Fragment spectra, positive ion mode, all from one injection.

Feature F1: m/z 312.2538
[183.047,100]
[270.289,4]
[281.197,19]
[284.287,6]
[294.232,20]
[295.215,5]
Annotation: Best ion formula, uncertain: C18H34NO3+. This scan alone may not settle the call. Much of the strong signal is not assigned to this ion. RT = 917 s

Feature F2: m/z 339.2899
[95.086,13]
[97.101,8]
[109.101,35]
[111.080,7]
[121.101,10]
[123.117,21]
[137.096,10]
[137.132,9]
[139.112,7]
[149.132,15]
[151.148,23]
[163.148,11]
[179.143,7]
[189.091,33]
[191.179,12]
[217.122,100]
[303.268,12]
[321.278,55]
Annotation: Ion formula C21H39O3+; adduct and structure open. Estimated probability 0.99. RT = 923 s.
Assigned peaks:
- 95.086 C7H11+
- 97.101 C7H13+
- 109.101 C8H13+
- 111.080 C7H11O+
- 121.101 C9H13+
- 123.117 C9H15+
- 137.096 C9H13O+
- 137.132 C10H17+
- 139.112 C9H15O+
- 149.132 C11H17+
- 151.148 C11H19+
- 163.148 C12H19+
- 179.143 C12H19O+
- 191.179 C14H23+
- 303.268 C21H35O+ loss of 2 H2O
- 321.278 C21H37O2+ loss of H2O

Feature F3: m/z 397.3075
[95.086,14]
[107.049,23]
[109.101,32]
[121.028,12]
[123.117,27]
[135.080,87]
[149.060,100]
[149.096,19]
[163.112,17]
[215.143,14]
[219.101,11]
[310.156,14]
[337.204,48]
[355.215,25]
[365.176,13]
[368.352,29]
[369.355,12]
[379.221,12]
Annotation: Best ion formula, uncertain: C27H41O2+. The call may need more than this one scan. Estimated probability 0.60. RT = 931 s.
Assigned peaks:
- 95.086 C7H11+
- 107.049 C7H7O+
- 109.101 C8H13+
- 121.028 C7H5O2+
- 123.117 C9H15+
- 135.080 C9H11O+
- 149.060 C9H9O2+
- 149.096 C10H13O+
- 163.112 C11H15O+
- 215.143 C15H19O+

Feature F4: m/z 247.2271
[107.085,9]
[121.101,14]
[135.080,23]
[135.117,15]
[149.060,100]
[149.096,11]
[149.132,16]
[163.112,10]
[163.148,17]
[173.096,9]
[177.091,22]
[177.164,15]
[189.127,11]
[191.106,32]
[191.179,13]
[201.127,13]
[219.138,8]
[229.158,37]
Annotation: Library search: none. Formula: undetermined. RT = 932 s

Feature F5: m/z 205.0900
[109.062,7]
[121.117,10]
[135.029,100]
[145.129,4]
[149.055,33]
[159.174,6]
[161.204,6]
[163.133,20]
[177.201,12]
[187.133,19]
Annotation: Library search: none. Formula: undetermined. RT = 942 s

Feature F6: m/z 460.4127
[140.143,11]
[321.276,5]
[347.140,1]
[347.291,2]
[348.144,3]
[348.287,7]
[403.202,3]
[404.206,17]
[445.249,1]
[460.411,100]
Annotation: Best ion formula, uncertain: C28H55NNaO2+. Estimated probability 0.52. RT = 943 s.
Possible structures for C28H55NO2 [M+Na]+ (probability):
- 0.29 (2,2,6,6-tetramethylpiperidin-4-yl) nonadecanoate, CCCCCCCCCCCCCCCCCCC(=O)OC1CC(C)(C)NC(C)(C)C1
- 0.71 not listed
Assigned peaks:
- 140.143 C9H18N+
- 321.276 C19H38NaO2+
- 347.291 C21H40NaO2+
- 348.287 C20H39NNaO2+
- 460.411 C28H55NNaO2+ precursor

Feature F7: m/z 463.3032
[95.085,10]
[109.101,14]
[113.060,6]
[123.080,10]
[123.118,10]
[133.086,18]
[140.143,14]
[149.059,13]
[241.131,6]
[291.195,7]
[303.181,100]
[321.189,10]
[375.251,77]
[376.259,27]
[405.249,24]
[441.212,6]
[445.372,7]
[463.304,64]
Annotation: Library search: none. Formula: undetermined. Fragments with one fitting formula: 140.143 C9H18N+, 123.118 C9H15+, 109.101 C8H13+, 95.085 C7H11+. RT = 954 s

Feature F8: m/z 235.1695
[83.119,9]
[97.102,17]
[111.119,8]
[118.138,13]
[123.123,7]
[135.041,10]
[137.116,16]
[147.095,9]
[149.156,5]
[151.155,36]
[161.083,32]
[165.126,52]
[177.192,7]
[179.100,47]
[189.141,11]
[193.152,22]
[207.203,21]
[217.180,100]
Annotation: Ion formula C15H23O2+; adduct and structure open. This scan alone may not settle the call. Much of the strong signal is not assigned to this ion. RT = 956 s

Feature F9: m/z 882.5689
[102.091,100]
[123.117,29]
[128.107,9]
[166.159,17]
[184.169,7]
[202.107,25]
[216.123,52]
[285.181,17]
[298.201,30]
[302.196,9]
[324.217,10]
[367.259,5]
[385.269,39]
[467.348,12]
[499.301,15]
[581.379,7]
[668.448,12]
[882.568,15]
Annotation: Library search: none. Formula: undetermined. Fragments with one fitting formula: 166.159 C11H20N+, 123.117 C9H15+. RT = 963 s

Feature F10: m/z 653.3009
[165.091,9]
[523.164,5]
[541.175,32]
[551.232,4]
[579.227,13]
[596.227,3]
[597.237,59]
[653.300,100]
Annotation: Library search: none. Formula candidates: C29H49O16+ (97% of fragment height). Top candidate: [M+H]+ of C29H48O16. Assuming C29H49O16+: fragments: 597.237 C25H41O16+, 579.227 C25H39O15+, 551.232 C24H39O14+, 541.175 C21H33O16+, 523.164 C21H31O15+, 165.091 C10H13O2+. Mass differences fit C4H8 to 597.237. RT = 967 s

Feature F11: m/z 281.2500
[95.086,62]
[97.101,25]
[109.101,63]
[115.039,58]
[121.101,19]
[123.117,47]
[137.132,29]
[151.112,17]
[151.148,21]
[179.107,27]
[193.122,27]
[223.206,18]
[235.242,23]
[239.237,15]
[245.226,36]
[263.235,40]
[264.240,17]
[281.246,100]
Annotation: Best ion formula, uncertain: C18H33O2+. Estimated probability 0.72. RT = 970 s.
Assigned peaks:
- 95.086 C7H11+
- 97.101 C7H13+
- 109.101 C8H13+
- 121.101 C9H13+
- 123.117 C9H15+
- 137.132 C10H17+
- 151.112 C10H15O+
- 151.148 C11H19+
- 223.206 C15H27O+ loss of C3H6O
- 235.242 C17H31+ loss of CH2O2
- 239.237 C16H31O+ loss of C2H2O
- 245.226 C18H29+ loss of 2 H2O
- 263.235 C18H31O+ loss of H2O
- 281.246 C18H33O2+ precursor

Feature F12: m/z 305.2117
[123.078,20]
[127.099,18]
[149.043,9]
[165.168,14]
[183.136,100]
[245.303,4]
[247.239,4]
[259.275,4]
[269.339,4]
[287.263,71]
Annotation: Ion formula C19H29O3+; adduct and structure open. This scan alone may not settle the call. Much of the strong signal is not assigned to this ion. RT = 975 s

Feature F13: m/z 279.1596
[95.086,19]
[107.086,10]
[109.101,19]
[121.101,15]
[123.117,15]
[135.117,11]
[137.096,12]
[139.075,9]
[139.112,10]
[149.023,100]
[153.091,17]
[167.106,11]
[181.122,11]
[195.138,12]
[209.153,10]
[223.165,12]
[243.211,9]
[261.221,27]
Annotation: C16H23O4+; most likely C16H22O4 as [M+H]+. No structure assigned. Likely class: Benzene and substituted derivatives. Estimated probability 0.95. RT = 977 s.
Possible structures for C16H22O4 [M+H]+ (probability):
- 0.20 Dibutyl phthalate, CCCCOC(=O)c1ccccc1C(=O)OCCCC
- 0.11 Diisobutyl phthalate, CC(C)COC(=O)c1ccccc1C(=O)OCC(C)C
- 0.06 MEHP, CCCCC(CC)COC(=O)c1ccccc1C(=O)O
- 0.04 Octyl hydrogen phthalate, CCCCCCCCOC(=O)c1ccccc1C(=O)O
- 0.59 not listed
Assigned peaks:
- 95.086 C7H11+
- 107.086 C8H11+
- 109.101 C8H13+
- 121.101 C9H13+
- 123.117 C9H15+
- 135.117 C10H15+
- 137.096 C9H13O+
- 139.075 C8H11O2+
- 139.112 C9H15O+
- 149.023 C8H5O3+
- 153.091 C9H13O2+
- 167.106 C10H15O2+
- 181.122 C11H17O2+ loss of C5H6O2
- 195.138 C12H19O2+ loss of C4H4O2
- 209.153 C13H21O2+ loss of C3H2O2

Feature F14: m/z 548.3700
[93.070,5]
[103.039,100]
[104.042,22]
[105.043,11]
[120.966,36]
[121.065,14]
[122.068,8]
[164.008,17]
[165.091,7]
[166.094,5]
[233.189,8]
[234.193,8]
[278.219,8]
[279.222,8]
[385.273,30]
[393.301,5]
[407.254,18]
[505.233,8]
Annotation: Best ion formula, uncertain: C28H55NO7P+. The call may need more than this one scan. Estimated probability 0.72. RT = 980 s.
Assigned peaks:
- 93.070 C7H9+
- 103.039 C4H7O3+
- 121.065 C8H9O+
- 165.091 C10H13O2+
- 233.189 C16H25O+
- 393.301 C24H41O4+
- 407.254 C20H40O6P+

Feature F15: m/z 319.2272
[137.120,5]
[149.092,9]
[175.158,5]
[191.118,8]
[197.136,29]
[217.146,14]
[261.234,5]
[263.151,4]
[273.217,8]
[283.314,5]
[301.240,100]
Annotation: Best ion formula, uncertain: C20H31O3+. Much of the strong signal is not assigned to this ion. RT = 983 s

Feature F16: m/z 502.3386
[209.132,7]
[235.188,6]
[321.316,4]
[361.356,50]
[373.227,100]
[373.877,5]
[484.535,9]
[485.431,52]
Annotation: Ion formula C26H48NO8+; adduct and structure open. This scan alone may not settle the call. Much of the strong signal is not assigned to this ion. RT = 986 s

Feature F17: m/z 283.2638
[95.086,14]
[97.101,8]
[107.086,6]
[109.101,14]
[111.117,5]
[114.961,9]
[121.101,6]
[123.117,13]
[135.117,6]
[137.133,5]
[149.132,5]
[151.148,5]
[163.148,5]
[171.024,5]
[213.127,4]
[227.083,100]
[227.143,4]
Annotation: C18H35O2+; most likely C18H34O2 as [M+H]+. No structure assigned. RT = 989 s

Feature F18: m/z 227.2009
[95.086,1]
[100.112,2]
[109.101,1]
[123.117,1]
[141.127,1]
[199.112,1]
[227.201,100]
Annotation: Best ion formula, uncertain: C14H27O2+. RT = 994 s

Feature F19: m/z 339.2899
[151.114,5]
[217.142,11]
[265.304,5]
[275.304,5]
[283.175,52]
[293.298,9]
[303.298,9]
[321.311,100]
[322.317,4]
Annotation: Ion formula C21H39O3+; adduct and structure open. This scan alone may not settle the call. Much of the strong signal is not assigned to this ion. RT = 996 s

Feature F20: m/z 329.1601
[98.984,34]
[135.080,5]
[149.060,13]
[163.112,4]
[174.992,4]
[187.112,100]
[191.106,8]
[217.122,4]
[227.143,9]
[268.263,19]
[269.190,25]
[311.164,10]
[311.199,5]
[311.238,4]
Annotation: Best ion formula, uncertain: C16H25O7+. The call may need more than this one scan. Estimated probability 0.65. RT = 1001 s.
Assigned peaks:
- 135.080 C9H11O+
- 149.060 C9H9O2+
- 163.112 C11H15O+
- 187.112 C13H15O+
- 191.106 C12H15O2+
- 217.122 C14H17O2+

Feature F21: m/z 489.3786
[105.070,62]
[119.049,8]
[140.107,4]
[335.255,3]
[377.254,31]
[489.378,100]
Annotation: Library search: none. Formula candidates: C28H49N4O3+ (100% of fragment height). Fragments with one fitting formula: 105.070 C8H9+. RT = 1006 s

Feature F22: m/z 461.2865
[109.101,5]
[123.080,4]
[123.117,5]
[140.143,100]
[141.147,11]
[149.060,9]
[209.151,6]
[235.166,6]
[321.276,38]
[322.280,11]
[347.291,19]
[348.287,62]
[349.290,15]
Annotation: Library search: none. Formula: undetermined. Fragments with one fitting formula: 140.143 C9H18N+, 123.117 C9H15+, 109.101 C8H13+. RT = 1014 s

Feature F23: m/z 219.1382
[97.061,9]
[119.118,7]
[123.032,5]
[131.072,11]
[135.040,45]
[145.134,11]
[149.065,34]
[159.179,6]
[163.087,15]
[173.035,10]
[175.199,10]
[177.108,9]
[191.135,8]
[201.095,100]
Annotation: Best ion formula, uncertain: C14H19O2+. This scan alone may not settle the call. Much of the strong signal is not assigned to this ion. RT = 1019 s

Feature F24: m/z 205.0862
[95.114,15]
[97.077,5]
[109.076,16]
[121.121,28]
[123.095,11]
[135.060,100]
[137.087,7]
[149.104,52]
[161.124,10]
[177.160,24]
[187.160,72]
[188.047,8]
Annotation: Ion formula C12H13O3+; adduct and structure open. This scan alone may not settle the call. Much of the strong signal is not assigned to this ion. RT = 1022 s

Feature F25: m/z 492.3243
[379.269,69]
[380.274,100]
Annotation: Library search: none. Formula candidates: C27H46N3O3S+ (100% of fragment height). RT = 1035 s

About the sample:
Source: Homo sapiens
Instrument: LTQ Orbitrap Velos
Method: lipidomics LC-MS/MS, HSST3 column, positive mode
Time: 48 h
Material: primary lung fibroblasts
Treatment: mock infection (control)
Title: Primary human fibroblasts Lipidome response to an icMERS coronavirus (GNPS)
